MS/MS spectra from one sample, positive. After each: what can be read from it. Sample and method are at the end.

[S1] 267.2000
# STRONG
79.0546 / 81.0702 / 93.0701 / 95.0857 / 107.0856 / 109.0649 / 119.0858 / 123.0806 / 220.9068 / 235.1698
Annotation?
No formula scored well. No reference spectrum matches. RT 5.5 min.

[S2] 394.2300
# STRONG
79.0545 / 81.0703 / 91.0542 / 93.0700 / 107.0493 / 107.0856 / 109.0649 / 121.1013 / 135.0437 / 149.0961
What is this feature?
Low-mass fragments fit 149.0961 C10H13O+, 121.1013 C9H13+, 109.0649 C7H9O+, 107.0856 C8H11+, 107.0493 C7H7O+, 93.0700 C7H9+, 91.0542 C7H7+, 81.0703 C6H9+, 79.0545 C6H7+. Possible markers: 91.0542 (benzyl or tropylium). No formula scored well. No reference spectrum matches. RT 5.3 min.

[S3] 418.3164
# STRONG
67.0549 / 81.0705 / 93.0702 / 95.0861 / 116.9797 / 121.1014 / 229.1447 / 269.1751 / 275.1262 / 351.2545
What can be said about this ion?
Low-mass fragments fit 121.1014 C9H13+, 95.0861 C7H11+, 93.0702 C7H9+, 81.0705 C6H9+, 67.0549 C5H7+. No formula scored well. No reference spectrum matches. RT 5.3 min.

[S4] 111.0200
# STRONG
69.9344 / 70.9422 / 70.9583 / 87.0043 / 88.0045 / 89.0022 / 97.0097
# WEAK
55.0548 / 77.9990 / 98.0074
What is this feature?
No formula scored well. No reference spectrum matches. RT 5.6 min.

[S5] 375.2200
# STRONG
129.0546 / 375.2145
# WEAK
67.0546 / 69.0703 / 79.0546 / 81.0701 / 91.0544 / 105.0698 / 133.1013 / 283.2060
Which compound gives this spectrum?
Low-mass fragments fit 133.1013 C10H13+, 129.0546 C6H9O3+, 105.0698 C8H9+, 91.0544 C7H7+, 81.0701 C6H9+, 79.0546 C6H7+, 69.0703 C5H9+, 67.0546 C5H7+. Possible markers: 91.0544 (benzyl or tropylium). Tentative formulas, best first: C19H35O5S+ (95% of fragment height). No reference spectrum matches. RT 5.6 min.

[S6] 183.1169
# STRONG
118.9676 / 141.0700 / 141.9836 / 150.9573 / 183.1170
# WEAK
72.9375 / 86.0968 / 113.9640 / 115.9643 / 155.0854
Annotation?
Mass differences fit C2H4 to 155.0854, C3H6 to 141.0700. Low-mass fragments fit 155.0854 C12H11+, 141.0700 C11H9+. No formula scored well. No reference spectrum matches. RT 5.5 min.

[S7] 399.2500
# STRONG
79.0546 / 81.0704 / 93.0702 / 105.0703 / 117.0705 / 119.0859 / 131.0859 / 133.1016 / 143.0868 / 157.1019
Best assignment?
Low-mass fragments fit 157.1019 C12H13+, 133.1016 C10H13+, 131.0859 C10H11+, 119.0859 C9H11+, 117.0705 C9H9+, 105.0703 C8H9+, 93.0702 C7H9+, 81.0704 C6H9+, 79.0546 C6H7+. Tentative formulas, best first: C18H40O7P+ (83% of fragment height). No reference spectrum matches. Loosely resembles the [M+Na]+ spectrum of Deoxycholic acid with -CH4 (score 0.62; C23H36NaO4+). RT 5.3 min.

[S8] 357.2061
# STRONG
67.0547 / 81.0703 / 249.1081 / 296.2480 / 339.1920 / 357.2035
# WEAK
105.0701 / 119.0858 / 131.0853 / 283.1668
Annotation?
Low-mass fragments fit 131.0853 C10H11+, 119.0858 C9H11+, 105.0701 C8H9+, 81.0703 C6H9+, 67.0547 C5H7+. No formula scored well. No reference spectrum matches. RT 5.6 min.

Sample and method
Sample origin: Mus musculus
Acquired on: Q Exactive
Preparation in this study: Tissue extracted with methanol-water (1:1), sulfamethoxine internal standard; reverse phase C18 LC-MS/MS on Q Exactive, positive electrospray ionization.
Material: kidney
Sex: female
Extract: methanol-water (1:1)
Method: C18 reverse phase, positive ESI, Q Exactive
Data set: ABX 3D Mouse Plates 17-21
MassIVE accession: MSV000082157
